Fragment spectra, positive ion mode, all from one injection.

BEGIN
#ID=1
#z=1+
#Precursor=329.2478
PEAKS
67.0545, 9 C5H7+; 69.0702, 6 C5H9+;
79.0545, 11 C6H7+; 81.0700, 21 C6H9+;
91.0543, 7 C7H7+; 93.0697, 11 C7H9+;
95.0854, 20 C7H11+; 117.0700, 24 C9H9+;
119.0854, 9 C9H11+; 131.0854, 61 C10H11+;
145.1010, 20 C11H13+; 155.0857, 7 C12H11+;
157.1018, 5 C12H13+; 159.1172, 11 C12H15+;
173.1324, 8 C13H17+; 187.1477, 9 C14H19+;
199.1487, 6 C15H19+; 201.1641, 11 C15H21+;
213.1629, 7; 215.1789, 6 C16H23+;
311.2362, 7 C22H31O+ loss of H2O; 329.2477, 100 C22H33O2+ (precursor)
END
Probably FA 22:5;O, C22H34O3, as [M+H-H2O]+. Confidence 0.80. RT 7.1 min.

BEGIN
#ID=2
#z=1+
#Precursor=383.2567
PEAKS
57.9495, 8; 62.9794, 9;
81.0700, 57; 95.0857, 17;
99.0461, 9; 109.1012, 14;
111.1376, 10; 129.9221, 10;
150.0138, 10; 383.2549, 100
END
Low-mass fragments fit 109.1012 C8H13+, 95.0857 C7H11+, 81.0700 C6H9+. Formula candidates: C25H35O3+ (46% of fragment height). RT 8.1 min.

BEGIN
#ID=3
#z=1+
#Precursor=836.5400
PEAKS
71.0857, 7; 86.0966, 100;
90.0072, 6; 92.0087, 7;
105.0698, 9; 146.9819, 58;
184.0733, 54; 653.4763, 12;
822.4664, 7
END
Low-mass fragments fit 105.0698 C8H9+, 86.0966 C5H12N+, 71.0857 C5H11+. RT 8.4 min.

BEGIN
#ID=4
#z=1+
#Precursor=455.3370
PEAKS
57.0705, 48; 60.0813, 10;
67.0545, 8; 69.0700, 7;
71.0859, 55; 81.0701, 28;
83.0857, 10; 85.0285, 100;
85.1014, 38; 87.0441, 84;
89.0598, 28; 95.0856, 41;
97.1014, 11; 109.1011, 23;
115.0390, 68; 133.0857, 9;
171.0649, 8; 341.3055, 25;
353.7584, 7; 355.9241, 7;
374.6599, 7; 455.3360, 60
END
Low-mass fragments fit 133.0857 C6H13O3+, 115.0390 C5H7O3+, 109.1011 C8H13+, 97.1014 C7H13+, 95.0856 C7H11+, 89.0598 C4H9O2+, 87.0441 C4H7O2+, 85.1014 C6H13+, 85.0285 C4H5O2+, 83.0857 C6H11+, 81.0701 C6H9+, 71.0859 C5H11+, 69.0700 C5H9+, 67.0545 C5H7+, 60.0813 C3H10N+, 57.0705 C4H9+. RT 7.5 min.

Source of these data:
Sample origin: Mus musculus
MS platform: Q Exactive
Extract: methanol-water (1:1)
Material: adrenal gland
Sex: female
Method: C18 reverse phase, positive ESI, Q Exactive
Title: ABX 3D Mouse Plates 17-21
Tags: Antibiotics, mouse models
Accession: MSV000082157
